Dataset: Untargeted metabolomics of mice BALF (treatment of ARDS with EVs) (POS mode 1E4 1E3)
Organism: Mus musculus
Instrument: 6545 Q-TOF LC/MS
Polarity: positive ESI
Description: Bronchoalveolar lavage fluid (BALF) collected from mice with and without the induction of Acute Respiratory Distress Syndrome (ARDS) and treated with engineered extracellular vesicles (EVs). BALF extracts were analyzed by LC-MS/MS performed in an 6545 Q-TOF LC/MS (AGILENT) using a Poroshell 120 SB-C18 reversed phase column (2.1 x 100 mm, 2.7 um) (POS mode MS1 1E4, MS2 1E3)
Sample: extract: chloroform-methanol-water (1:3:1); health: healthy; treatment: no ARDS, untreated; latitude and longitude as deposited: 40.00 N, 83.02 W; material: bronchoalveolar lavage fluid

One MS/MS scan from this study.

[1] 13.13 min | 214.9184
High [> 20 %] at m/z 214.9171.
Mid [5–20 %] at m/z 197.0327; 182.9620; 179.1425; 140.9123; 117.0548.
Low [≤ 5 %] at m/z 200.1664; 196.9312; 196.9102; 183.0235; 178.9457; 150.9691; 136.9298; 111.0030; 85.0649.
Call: No formula scored well. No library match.
